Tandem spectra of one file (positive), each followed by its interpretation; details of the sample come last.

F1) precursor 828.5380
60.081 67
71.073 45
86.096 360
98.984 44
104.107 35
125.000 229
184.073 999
Ion formula probably C44H79NO11P+. Likely class: Glycerophospholipids. Estimated probability 0.87. Eluted at 3.4 min.
Peak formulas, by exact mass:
- 60.081 C3H10N+
- 86.096 C5H12N+
- 98.984 H4O4P+
- 125.000 C2H6O4P+
- 184.073 C5H15NO4P+

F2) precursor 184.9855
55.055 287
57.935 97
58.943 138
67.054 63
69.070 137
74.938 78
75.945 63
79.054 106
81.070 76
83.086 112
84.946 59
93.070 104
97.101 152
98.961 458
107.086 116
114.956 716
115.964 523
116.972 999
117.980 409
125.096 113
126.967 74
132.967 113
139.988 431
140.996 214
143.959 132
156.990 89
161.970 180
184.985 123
Likely inorganic or metal-containing ion. Estimated probability 0.80. Eluted at 3.5 min.

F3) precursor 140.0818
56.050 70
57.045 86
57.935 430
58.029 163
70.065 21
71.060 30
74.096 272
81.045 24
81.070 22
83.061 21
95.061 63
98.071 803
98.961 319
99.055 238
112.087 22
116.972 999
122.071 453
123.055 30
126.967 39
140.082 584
Likely formula C6H9N3O ([M+H]+, ion C6H10N3O+). Eluted at 3.4 min.

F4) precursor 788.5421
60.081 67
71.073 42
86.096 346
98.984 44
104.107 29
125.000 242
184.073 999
Likely the lipid PS 36:2 (C42H78NO10P, [M+H]+). Estimated probability 0.83. Eluted at 3.4 min.
Peak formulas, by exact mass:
- 60.081 C3H10N+
- 86.096 C5H12N+
- 98.984 H4O4P+
- 125.000 C2H6O4P+
- 184.073 C5H15NO4P+

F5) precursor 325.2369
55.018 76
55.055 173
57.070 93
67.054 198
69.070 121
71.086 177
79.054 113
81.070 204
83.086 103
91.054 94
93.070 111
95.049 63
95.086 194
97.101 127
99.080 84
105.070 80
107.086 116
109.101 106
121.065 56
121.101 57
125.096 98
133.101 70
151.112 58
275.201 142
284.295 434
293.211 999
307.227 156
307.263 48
Likely formula C19H32O4 ([M+H]+, ion C19H33O4+). Estimated probability 0.76. Eluted at 3.5 min.
Peak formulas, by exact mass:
- 55.018 C3H3O+
- 55.055 C4H7+
- 57.070 C4H9+
- 67.054 C5H7+
- 69.070 C5H9+
- 71.086 C5H11+
- 79.054 C6H7+
- 81.070 C6H9+
- 83.086 C6H11+
- 91.054 C7H7+
- 93.070 C7H9+
- 95.049 C6H7O+
- 95.086 C7H11+
- 97.101 C7H13+
- 99.080 C6H11O+
- 105.070 C8H9+
- 107.086 C8H11+
- 109.101 C8H13+
- 121.065 C8H9O+
- 121.101 C9H13+
- 125.096 C8H13O+
- 133.101 C10H13+ (loss of C9H20O4)
- 151.112 C10H15O+ (loss of C9H18O3)
- 275.201 C18H27O2+ (loss of CH6O2)
- 293.211 C18H29O3+ (loss of CH4O)
- 307.227 C19H31O3+ (loss of H2O)

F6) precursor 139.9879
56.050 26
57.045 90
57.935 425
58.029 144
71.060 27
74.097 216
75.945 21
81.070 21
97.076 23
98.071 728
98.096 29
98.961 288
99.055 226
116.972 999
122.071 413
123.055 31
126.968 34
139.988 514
Likely inorganic or metal-containing ion. A better scan would help confirm this. Estimated probability 0.78. Eluted at 3.4 min.

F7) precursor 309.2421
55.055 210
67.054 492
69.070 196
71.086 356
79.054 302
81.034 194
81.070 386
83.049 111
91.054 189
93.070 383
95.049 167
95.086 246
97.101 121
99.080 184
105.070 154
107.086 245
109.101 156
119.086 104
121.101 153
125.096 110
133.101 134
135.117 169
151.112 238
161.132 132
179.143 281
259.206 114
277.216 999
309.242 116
A weak lead: FA 18:3;O methyl ester, C19H32O3, [M+H]+. Estimated probability 0.63. Eluted at 3.3 min.
Peak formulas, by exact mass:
- 55.055 C4H7+
- 67.054 C5H7+
- 69.070 C5H9+
- 71.086 C5H11+
- 79.054 C6H7+
- 81.034 C5H5O+
- 81.070 C6H9+
- 83.049 C5H7O+
- 91.054 C7H7+
- 93.070 C7H9+
- 95.049 C6H7O+
- 95.086 C7H11+
- 97.101 C7H13+
- 99.080 C6H11O+
- 105.070 C8H9+
- 107.086 C8H11+
- 109.101 C8H13+
- 119.086 C9H11+ (loss of C10H22O3)
- 121.101 C9H13+ (loss of C10H20O3)
- 125.096 C8H13O+ (loss of C11H20O2)
- 133.101 C10H13+ (loss of C9H20O3)
- 135.117 C10H15+ (loss of C9H18O3)
- 151.112 C10H15O+ (loss of C9H18O2)
- 161.132 C12H17+ (loss of C7H16O3)
- 179.143 C12H19O+ (loss of C7H14O2)
- 259.206 C18H27O+ (loss of CH6O2)
- 277.216 C18H29O2+ (loss of CH4O)
- 309.242 C19H33O3+ (precursor)

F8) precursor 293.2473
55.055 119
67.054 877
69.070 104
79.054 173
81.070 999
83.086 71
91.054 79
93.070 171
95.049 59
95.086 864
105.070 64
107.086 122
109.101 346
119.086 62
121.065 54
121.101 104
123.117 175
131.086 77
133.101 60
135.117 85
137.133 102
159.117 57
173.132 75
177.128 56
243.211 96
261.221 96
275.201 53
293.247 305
A weak lead: FA 18:3 methyl ester, C19H32O2, [M+H]+. Estimated probability 0.59. Eluted at 3.3 min.
Peak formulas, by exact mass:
- 55.055 C4H7+
- 67.054 C5H7+
- 69.070 C5H9+
- 79.054 C6H7+
- 81.070 C6H9+
- 83.086 C6H11+
- 91.054 C7H7+
- 93.070 C7H9+
- 95.049 C6H7O+ (loss of C13H26O)
- 95.086 C7H11+ (loss of C12H22O2)
- 105.070 C8H9+ (loss of C11H24O2)
- 107.086 C8H11+ (loss of C11H22O2)
- 109.101 C8H13+ (loss of C11H20O2)
- 119.086 C9H11+ (loss of C10H22O2)
- 121.065 C8H9O+ (loss of C11H24O)
- 121.101 C9H13+ (loss of C10H20O2)
- 123.117 C9H15+ (loss of C10H18O2)
- 131.086 C10H11+ (loss of C9H22O2)
- 133.101 C10H13+ (loss of C9H20O2)
- 135.117 C10H15+ (loss of C9H18O2)
- 137.133 C10H17+ (loss of C9H16O2)
- 159.117 C12H15+ (loss of C7H18O2)
- 177.128 C12H17O+ (loss of C7H16O)
- 243.211 C18H27+ (loss of CH6O2)
- 261.221 C18H29O+ (loss of CH4O)
- 293.247 C19H33O2+ (precursor)

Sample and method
Organism or sample type: Mus musculus
MS platform: Q Exactive
Preparation in this study: Aqueous and organic tissue extracts mixed; Q Exactive, positive mode, data-dependent MS2.
This injection: material: oesophagus tissue; extract: aqueous and organic extracts mixed; method: Q Exactive, positive mode, ddMS2
Study: Mice GIMap Oesophagus Positive
